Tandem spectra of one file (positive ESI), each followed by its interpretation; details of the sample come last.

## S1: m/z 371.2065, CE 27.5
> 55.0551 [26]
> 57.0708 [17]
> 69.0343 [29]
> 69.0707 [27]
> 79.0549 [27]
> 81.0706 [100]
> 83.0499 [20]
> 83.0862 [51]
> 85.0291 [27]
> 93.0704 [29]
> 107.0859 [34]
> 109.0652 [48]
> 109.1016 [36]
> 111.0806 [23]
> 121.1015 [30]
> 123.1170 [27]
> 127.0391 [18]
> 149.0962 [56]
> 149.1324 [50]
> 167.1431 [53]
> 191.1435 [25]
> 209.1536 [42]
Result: Losses from the precursor: C6H10O5 to 209.1536, C6H12O6 to 191.1435. Fragments with one fitting formula: 167.1431 C11H19O+, 149.1324 C11H17+, 149.0962 C10H13O+, 127.0391 C6H7O3+, 123.1170 C9H15+, 121.1015 C9H13+, 111.0806 C7H11O+, 109.1016 C8H13+, 109.0652 C7H9O+, 107.0859 C8H11+, 93.0704 C7H9+. No formula scored well. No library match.

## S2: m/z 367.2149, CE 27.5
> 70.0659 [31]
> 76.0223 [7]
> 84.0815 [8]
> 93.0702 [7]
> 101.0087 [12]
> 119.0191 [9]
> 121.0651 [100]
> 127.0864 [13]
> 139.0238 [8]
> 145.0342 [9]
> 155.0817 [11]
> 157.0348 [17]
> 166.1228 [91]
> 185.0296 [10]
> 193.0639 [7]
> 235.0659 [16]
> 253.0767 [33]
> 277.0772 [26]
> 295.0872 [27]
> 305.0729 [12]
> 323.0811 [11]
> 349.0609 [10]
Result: Fragments with one fitting formula: 166.1228 C10H16NO+, 155.0817 C7H11N2O2+, 127.0864 C6H11N2O+, 121.0651 C8H9O+, 93.0702 C7H9+. No formula scored well. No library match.

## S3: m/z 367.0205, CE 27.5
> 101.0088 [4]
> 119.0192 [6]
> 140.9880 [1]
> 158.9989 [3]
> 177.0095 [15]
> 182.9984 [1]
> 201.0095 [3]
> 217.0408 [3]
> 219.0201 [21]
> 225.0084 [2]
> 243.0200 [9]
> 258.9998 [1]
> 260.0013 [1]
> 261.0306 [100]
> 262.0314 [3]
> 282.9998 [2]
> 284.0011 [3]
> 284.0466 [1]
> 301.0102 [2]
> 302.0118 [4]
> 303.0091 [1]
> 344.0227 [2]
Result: Formula candidates: C9H13N4O8P2+ (score 0.66, explains 73%); C12H12N2NaO8S+ (score 0.10, explains 72%). Top candidate: [M+H]+ of C9H12N4O8P2. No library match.

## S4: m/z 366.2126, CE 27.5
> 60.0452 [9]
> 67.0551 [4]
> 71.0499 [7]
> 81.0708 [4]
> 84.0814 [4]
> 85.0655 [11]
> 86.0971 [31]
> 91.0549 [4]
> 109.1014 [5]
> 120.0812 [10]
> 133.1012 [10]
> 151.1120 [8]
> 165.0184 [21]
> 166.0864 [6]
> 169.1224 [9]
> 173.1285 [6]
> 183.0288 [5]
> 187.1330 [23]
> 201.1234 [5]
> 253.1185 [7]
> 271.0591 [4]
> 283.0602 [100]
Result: Fragments with one fitting formula: 173.1285 C8H17N2O2+, 169.1224 C10H17O2+, 151.1120 C10H15O+, 133.1012 C10H13+, 120.0812 C8H10N+. No formula scored well. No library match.

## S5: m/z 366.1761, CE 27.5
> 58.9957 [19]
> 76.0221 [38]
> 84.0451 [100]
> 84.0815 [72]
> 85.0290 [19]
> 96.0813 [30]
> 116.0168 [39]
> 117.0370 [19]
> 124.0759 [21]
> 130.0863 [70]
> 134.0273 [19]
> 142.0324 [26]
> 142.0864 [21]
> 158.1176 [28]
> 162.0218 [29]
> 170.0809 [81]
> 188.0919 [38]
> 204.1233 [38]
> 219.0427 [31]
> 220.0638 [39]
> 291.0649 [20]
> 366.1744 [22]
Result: Losses from the precursor: C6H10O5 to 204.1233. Fragments with one fitting formula: 170.0809 C8H12NO3+, 158.1176 C8H16NO2+, 142.0864 C7H12NO2+, 130.0863 C6H12NO2+, 124.0759 C7H10NO+, 96.0813 C6H10N+, 85.0290 C4H5O2+. No formula scored well. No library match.

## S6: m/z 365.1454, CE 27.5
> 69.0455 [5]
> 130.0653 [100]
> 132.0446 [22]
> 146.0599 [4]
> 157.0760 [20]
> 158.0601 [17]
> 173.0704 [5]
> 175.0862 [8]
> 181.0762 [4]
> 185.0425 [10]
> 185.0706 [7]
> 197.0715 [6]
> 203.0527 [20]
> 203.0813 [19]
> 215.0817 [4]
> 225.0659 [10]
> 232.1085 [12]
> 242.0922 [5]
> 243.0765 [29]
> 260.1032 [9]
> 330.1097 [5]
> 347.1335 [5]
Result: Likely formula C16H20N4O6 ([M+H]+, ion C16H21N4O6+). Estimated probability 0.78.
Fragment ions: 69.0455 = C3H5N2+ | 130.0653 = C9H8N+ | 132.0446 = C8H6NO+ | 146.0599 = C9H8NO+ | 157.0760 = C10H9N2+ | 158.0601 = C10H8NO+ | 173.0704 = C10H9N2O+ | 175.0862 = C10H11N2O+ | 181.0762 = C12H9N2+ | 185.0706 = C11H9N2O+ | 197.0715 = C12H9N2O+ | 203.0813 = C11H11N2O2+ | 215.0817 = C12H11N2O2+ | 225.0659 = C13H9N2O2+ | 232.1085 = C12H14N3O2+ | 242.0922 = C13H12N3O2+ | 243.0765 = C13H11N2O3+ | 260.1032 = C13H14N3O3+ | 330.1097 = C16H16N3O5+ (loss of H2O + NH3)

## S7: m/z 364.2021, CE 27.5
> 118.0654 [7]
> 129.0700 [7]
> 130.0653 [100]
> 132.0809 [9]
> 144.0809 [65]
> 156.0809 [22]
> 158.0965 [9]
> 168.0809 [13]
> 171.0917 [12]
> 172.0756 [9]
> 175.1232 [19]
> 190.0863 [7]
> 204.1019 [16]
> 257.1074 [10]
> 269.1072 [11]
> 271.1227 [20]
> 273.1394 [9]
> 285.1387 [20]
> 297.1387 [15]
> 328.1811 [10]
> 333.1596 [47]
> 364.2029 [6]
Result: Ion formula probably C22H26N3O2+. Estimated probability 0.64.
Fragment ions: 118.0654 = C8H8N+ | 129.0700 = C10H9+ | 130.0653 = C9H8N+ | 132.0809 = C9H10N+ | 144.0809 = C10H10N+ | 156.0809 = C11H10N+ | 158.0965 = C11H12N+ | 168.0809 = C12H10N+ | 171.0917 = C11H11N2+ | 172.0756 = C11H10NO+ | 175.1232 = C11H15N2+ | 190.0863 = C11H12NO2+ | 204.1019 = C12H14NO2+ | 269.1072 = C19H13N2+ (loss of C3H13NO2) | 271.1227 = C19H15N2+ (loss of C3H11NO2) | 273.1394 = C19H17N2+ (loss of C3H9NO2) | 285.1387 = C20H17N2+ (loss of C2H9NO2) | 297.1387 = C21H17N2+ (loss of CH9NO2) | 328.1811 = C22H22N3+ (loss of 2 H2O) | 333.1596 = C21H21N2O2+ (loss of CH5N) | 364.2029 = precursor
Structure candidates for C22H25N3O2 [M+H]+, most likely first: 0.32 CNCCc1c(C(c2c[nH]c3ccccc23)C(O)CO)[nH]c2ccccc12 | 0.68 something else

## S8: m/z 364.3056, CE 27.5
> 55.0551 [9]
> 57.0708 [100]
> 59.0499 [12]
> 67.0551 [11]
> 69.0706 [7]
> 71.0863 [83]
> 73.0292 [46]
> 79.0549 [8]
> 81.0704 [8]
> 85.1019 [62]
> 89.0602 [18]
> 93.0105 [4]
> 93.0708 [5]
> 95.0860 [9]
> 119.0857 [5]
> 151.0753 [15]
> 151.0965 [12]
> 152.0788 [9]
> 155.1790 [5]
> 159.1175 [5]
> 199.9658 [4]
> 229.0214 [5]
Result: Ion formula probably C19H42NO5+. Estimated probability 0.81.
Fragment ions: 55.0551 = C4H7+ | 57.0708 = C4H9+ | 59.0499 = C3H7O+ | 67.0551 = C5H7+ | 69.0706 = C5H9+ | 71.0863 = C5H11+ | 73.0292 = C3H5O2+ | 79.0549 = C6H7+ | 81.0704 = C6H9+ | 85.1019 = C6H13+ | 93.0708 = C7H9+ | 95.0860 = C7H11+ | 119.0857 = C9H11+ | 151.0753 = C9H11O2+ | 151.0965 = C6H15O4+ | 155.1790 = C11H23+ | 159.1175 = C12H15+

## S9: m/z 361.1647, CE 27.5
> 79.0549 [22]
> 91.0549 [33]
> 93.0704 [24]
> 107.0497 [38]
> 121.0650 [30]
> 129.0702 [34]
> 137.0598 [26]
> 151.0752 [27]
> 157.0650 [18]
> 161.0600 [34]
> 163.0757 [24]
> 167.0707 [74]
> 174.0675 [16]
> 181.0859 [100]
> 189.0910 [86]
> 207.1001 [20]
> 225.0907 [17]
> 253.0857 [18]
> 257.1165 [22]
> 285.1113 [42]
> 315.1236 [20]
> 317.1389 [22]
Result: Possibly a dimer of the ion at 181.0859. Losses from the precursor: C2H6O to 315.1236. Fragments with one fitting formula: 167.0707 C9H11O3+, 137.0598 C8H9O2+, 129.0702 C10H9+, 121.0650 C8H9O+, 107.0497 C7H7O+, 93.0704 C7H9+. No formula scored well. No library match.

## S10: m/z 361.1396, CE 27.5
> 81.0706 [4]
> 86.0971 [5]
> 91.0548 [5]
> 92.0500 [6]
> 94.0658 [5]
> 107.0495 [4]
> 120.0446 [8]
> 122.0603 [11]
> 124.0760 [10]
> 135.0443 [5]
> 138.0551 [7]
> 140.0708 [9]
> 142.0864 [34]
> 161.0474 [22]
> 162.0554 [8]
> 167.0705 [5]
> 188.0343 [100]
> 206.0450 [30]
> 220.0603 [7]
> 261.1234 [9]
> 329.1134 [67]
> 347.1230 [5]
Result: Likely formula C18H20N2O6 ([M+H]+, ion C18H21N2O6+). Estimated probability 0.78.
Fragment ions: 81.0706 = C6H9+ | 86.0971 = C5H12N+ | 91.0548 = C7H7+ | 92.0500 = C6H6N+ | 94.0658 = C6H8N+ | 107.0495 = C7H7O+ | 120.0446 = C7H6NO+ | 122.0603 = C7H8NO+ | 124.0760 = C7H10NO+ | 135.0443 = C8H7O2+ | 138.0551 = C7H8NO2+ | 140.0708 = C7H10NO2+ | 142.0864 = C7H12NO2+ | 161.0474 = C9H7NO2+• | 162.0554 = C9H8NO2+ | 167.0705 = C9H11O3+ | 188.0343 = C10H6NO3+ | 206.0450 = C10H8NO4+ | 220.0603 = C11H10NO4+ | 261.1234 = C14H17N2O3+ | 329.1134 = C17H17N2O5+ (loss of CH4O)

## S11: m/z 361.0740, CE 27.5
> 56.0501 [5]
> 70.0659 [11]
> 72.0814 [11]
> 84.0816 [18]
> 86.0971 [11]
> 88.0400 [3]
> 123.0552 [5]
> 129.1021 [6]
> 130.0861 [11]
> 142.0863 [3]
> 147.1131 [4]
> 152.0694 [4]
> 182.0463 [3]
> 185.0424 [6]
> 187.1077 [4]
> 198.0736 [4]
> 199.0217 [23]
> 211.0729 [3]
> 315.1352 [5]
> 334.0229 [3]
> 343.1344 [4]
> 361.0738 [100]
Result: Losses from the precursor: C6H10O5 to 199.0217, C6H8O6 to 185.0424. Fragments with one fitting formula: 147.1131 C6H15N2O2+, 142.0863 C7H12NO2+, 130.0861 C6H12NO2+, 129.1021 C6H13N2O+, 123.0552 C6H7N2O+. No formula scored well. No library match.

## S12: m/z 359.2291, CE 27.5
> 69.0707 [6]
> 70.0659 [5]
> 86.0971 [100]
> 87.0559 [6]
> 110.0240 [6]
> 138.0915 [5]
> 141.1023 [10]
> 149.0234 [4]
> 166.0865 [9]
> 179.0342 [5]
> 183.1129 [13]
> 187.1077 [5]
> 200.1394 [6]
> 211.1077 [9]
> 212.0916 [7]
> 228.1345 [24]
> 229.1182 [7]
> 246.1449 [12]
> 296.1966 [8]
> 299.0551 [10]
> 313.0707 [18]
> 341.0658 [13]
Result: Tentatively Leu-Asn-Ile, CCC(C)C(NC(=O)C(CC(N)=O)NC(=O)C(N)CC(C)C)C(=O)O or a related isomer (C16H30N4O5, [M+H]+). Estimated probability 0.51.
Fragment ions: 69.0707 = C5H9+ | 70.0659 = C4H8N+ | 86.0971 = C5H12N+ | 87.0559 = C3H7N2O+ | 110.0240 = C5H4NO2+ | 138.0915 = C8H12NO+ | 141.1023 = C7H13N2O+ | 149.0234 = C8H5O3+ | 166.0865 = C9H12NO2+ | 179.0342 = C9H7O4+ | 183.1129 = C9H15N2O2+ | 187.1077 = C8H15N2O3+ | 200.1394 = C9H18N3O2+ | 211.1077 = C10H15N2O3+ | 212.0916 = C10H14NO4+ | 228.1345 = C10H18N3O3+ | 229.1182 = C10H17N2O4+ | 246.1449 = C10H20N3O4+ | 296.1966 = C15H26N3O3+ (loss of CH5NO2)
Structure candidates for C16H30N4O5 [M+H]+, most likely first: 0.17 Leu-Asn-Ile, CCC(C)C(NC(=O)C(CC(N)=O)NC(=O)C(N)CC(C)C)C(=O)O | 0.12 Ile-Asn-Ile, CCC(C)C(N)C(=O)NC(CC(N)=O)C(=O)NC(C(=O)O)C(C)CC | 0.07 Ile-Asn-Leu, CCC(C)C(N)C(=O)NC(CC(N)=O)C(=O)NC(CC(C)C)C(=O)O | 0.06 Leu-Asn-Leu, CC(C)CC(N)C(=O)NC(CC(N)=O)C(=O)NC(CC(C)C)C(=O)O | 0.58 something else

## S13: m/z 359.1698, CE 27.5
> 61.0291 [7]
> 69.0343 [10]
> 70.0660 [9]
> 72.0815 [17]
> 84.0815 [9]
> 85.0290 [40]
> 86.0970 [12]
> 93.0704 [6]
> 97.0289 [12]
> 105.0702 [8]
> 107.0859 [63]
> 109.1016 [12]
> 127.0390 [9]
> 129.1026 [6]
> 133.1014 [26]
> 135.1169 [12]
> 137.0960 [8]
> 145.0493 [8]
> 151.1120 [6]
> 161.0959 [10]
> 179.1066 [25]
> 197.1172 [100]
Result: Losses from the precursor: C6H10O5 to 197.1172, C6H12O6 to 179.1066. Fragments with one fitting formula: 161.0959 C11H13O+, 151.1120 C10H15O+, 137.0960 C9H13O+, 135.1169 C10H15+, 133.1014 C10H13+, 129.1026 C6H13N2O+, 127.0390 C6H7O3+, 109.1016 C8H13+, 107.0859 C8H11+, 105.0702 C8H9+, 97.0289 C5H5O2+, 93.0704 C7H9+, 86.0970 C5H12N+. No formula scored well. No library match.

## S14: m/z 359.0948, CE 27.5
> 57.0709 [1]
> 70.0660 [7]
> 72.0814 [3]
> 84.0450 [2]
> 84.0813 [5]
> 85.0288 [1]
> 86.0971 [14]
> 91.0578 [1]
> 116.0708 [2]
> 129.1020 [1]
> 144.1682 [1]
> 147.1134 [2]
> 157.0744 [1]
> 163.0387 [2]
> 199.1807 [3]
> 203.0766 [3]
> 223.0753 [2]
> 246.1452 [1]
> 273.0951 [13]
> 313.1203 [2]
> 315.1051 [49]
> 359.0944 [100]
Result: Losses from the precursor: CO2 to 315.1051, C3H2O3 to 273.0951. Fragments with one fitting formula: 84.0813 C5H10N+. No formula scored well. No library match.

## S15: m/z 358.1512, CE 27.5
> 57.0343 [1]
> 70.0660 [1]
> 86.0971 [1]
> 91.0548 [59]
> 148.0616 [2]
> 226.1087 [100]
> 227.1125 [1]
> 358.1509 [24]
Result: Tentatively N6-Benzyladenosine, OCC1OC(n2cnc3c(NCc4ccccc4)ncnc32)C(O)C1O (C17H19N5O4, [M+H]+). Class: Purine nucleosides. Estimated probability 0.59.
Fragment ions: 91.0548 = C7H7+ | 226.1087 = C12H12N5+ | 358.1509 = precursor
Structure candidates for C17H19N5O4 [M+H]+, most likely first: 0.59 N6-Benzyladenosine, OCC1OC(n2cnc3c(NCc4ccccc4)ncnc32)C(O)C1O | 0.41 something else

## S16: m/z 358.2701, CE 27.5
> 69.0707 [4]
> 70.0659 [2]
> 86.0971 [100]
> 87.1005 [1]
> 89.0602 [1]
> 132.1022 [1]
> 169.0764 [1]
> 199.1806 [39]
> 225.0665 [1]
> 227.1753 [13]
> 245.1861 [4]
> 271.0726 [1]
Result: Likely formula C18H35N3O4 ([M+H]+, ion C18H36N3O4+). Estimated probability 0.99.
Fragment ions: 69.0707 = C5H9+ | 86.0971 = C5H12N+ | 199.1806 = C11H23N2O+ | 227.1753 = C12H23N2O2+
Structure candidates for C18H35N3O4 [M+H]+, most likely first: 0.15 Leu-leu-leu, CC(C)CC(N)C(=O)NC(CC(C)C)C(=O)NC(CC(C)C)C(=O)O | 0.04 Ile-Ile-Ile, CCC(C)C(N)C(=O)NC(C(=O)NC(C(=O)O)C(C)CC)C(C)CC | 0.81 something else

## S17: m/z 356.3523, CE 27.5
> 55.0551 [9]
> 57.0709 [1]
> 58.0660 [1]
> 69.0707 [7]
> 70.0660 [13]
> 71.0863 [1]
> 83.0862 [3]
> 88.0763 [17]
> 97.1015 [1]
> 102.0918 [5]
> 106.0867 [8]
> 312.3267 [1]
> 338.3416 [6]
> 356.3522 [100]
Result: [M+H]+ of C22H45NO2; probably n-oleyldiethanolamine, CCCCCCCCC=CCCCCCCCCN(CCO)CCO or a near isomer. Estimated probability 0.72.
Fragment ions: 55.0551 = C4H7+ | 57.0709 = C4H9+ | 58.0660 = C3H8N+ | 69.0707 = C5H9+ | 70.0660 = C4H8N+ | 83.0862 = C6H11+ | 88.0763 = C4H10NO+ | 97.1015 = C7H13+ | 102.0918 = C5H12NO+ | 106.0867 = C4H12NO2+ | 338.3416 = C22H44NO+ (loss of H2O) | 356.3522 = precursor
Structure candidates for C22H45NO2 [M+H]+, most likely first: 0.72 n-oleyldiethanolamine, CCCCCCCCC=CCCCCCCCCN(CCO)CCO | 0.28 something else

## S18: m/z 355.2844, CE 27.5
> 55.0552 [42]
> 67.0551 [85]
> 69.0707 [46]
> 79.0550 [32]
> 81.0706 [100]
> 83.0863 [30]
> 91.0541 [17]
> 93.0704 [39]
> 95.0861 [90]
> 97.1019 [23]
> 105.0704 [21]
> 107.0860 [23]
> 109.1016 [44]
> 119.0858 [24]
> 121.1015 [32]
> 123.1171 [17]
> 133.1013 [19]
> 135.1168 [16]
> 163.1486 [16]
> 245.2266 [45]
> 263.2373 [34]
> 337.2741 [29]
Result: Likely formula C21H38O4 ([M+H]+, ion C21H39O4+). Estimated probability 0.96.
Fragment ions: 55.0552 = C4H7+ | 67.0551 = C5H7+ | 69.0707 = C5H9+ | 79.0550 = C6H7+ | 81.0706 = C6H9+ | 83.0863 = C6H11+ | 91.0541 = C7H7+ | 93.0704 = C7H9+ | 95.0861 = C7H11+ | 97.1019 = C7H13+ | 105.0704 = C8H9+ | 107.0860 = C8H11+ | 109.1016 = C8H13+ | 119.0858 = C9H11+ | 121.1015 = C9H13+ | 123.1171 = C9H15+ | 133.1013 = C10H13+ | 135.1168 = C10H15+ | 163.1486 = C12H19+ | 245.2266 = C18H29+ | 263.2373 = C18H31O+ (loss of C3H8O3) | 337.2741 = C21H37O3+ (loss of H2O)

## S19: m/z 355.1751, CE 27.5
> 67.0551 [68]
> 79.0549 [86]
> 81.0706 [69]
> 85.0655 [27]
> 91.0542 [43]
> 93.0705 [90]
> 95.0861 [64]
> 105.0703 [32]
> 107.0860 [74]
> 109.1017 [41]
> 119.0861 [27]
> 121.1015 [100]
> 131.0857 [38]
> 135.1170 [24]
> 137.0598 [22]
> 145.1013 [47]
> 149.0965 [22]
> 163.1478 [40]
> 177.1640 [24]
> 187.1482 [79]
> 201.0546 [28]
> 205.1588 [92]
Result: Fragments with one fitting formula: 149.0965 C10H13O+, 145.1013 C11H13+, 137.0598 C8H9O2+, 135.1170 C10H15+, 131.0857 C10H11+, 121.1015 C9H13+, 119.0861 C9H11+, 109.1017 C8H13+, 107.0860 C8H11+, 105.0703 C8H9+, 95.0861 C7H11+, 93.0705 C7H9+, 91.0542 C7H7+. Possible markers: 91.0542 (benzyl or tropylium). No formula scored well. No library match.

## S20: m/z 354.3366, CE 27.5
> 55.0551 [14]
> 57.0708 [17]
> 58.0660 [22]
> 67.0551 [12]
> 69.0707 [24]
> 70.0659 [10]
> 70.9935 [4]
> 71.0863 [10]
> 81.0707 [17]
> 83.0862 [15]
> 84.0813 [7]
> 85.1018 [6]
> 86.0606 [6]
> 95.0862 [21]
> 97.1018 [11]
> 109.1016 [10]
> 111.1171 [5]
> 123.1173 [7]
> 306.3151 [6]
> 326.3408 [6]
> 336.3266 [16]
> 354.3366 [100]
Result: Likely formula C22H43NO2 ([M+H]+, ion C22H44NO2+). Estimated probability 0.75.
Fragment ions: 55.0551 = C4H7+ | 57.0708 = C4H9+ | 58.0660 = C3H8N+ | 67.0551 = C5H7+ | 69.0707 = C5H9+ | 70.0659 = C4H8N+ | 71.0863 = C5H11+ | 81.0707 = C6H9+ | 83.0862 = C6H11+ | 84.0813 = C5H10N+ | 85.1018 = C6H13+ | 86.0606 = C4H8NO+ | 95.0862 = C7H11+ | 97.1018 = C7H13+ | 109.1016 = C8H13+ | 111.1171 = C8H15+ | 123.1173 = C9H15+ | 306.3151 = C21H40N+ (loss of CH4O2) | 336.3266 = C22H42NO+ (loss of H2O) | 354.3366 = precursor

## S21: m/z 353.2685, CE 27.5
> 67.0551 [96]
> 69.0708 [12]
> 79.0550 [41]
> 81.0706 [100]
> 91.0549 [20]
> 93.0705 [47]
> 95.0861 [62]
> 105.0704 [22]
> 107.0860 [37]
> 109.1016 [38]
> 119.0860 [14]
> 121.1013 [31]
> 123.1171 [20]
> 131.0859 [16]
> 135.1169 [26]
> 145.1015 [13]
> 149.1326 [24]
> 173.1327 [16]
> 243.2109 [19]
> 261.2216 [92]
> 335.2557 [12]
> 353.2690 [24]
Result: A weak lead: MG 18:3, C21H36O4, [M+H]+. Estimated probability 0.57.
Fragment ions: 67.0551 = C5H7+ | 69.0708 = C5H9+ | 79.0550 = C6H7+ | 81.0706 = C6H9+ | 91.0549 = C7H7+ | 93.0705 = C7H9+ | 95.0861 = C7H11+ | 105.0704 = C8H9+ | 107.0860 = C8H11+ | 109.1016 = C8H13+ | 119.0860 = C9H11+ | 121.1013 = C9H13+ | 123.1171 = C9H15+ | 131.0859 = C10H11+ | 135.1169 = C10H15+ | 145.1015 = C11H13+ | 149.1326 = C11H17+ | 173.1327 = C13H17+ | 243.2109 = C18H27+ | 261.2216 = C18H29O+ (loss of C3H8O3) | 353.2690 = precursor

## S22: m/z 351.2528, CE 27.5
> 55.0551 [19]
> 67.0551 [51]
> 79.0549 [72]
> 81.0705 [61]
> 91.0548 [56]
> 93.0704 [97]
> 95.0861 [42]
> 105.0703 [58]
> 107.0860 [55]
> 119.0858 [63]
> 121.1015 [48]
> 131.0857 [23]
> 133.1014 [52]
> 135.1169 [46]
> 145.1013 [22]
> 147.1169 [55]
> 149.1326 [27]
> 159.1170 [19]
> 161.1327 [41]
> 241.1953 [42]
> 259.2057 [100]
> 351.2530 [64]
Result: Likely formula C21H34O4 ([M+H]+, ion C21H35O4+). Estimated probability 0.93.
Fragment ions: 55.0551 = C4H7+ | 67.0551 = C5H7+ | 79.0549 = C6H7+ | 81.0705 = C6H9+ | 91.0548 = C7H7+ | 93.0704 = C7H9+ | 95.0861 = C7H11+ | 105.0703 = C8H9+ | 107.0860 = C8H11+ | 119.0858 = C9H11+ | 121.1015 = C9H13+ | 131.0857 = C10H11+ | 133.1014 = C10H13+ | 135.1169 = C10H15+ | 145.1013 = C11H13+ | 147.1169 = C11H15+ | 149.1326 = C11H17+ | 159.1170 = C12H15+ | 161.1327 = C12H17+ | 241.1953 = C18H25+ | 259.2057 = C18H27O+ (loss of C3H8O3) | 351.2530 = precursor

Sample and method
Organism listed for the study: Tamarindus indica
MS platform: Q Exactive
Title: Reference metabolome of Tamarindus indica, several tissues, redundant spectra removed
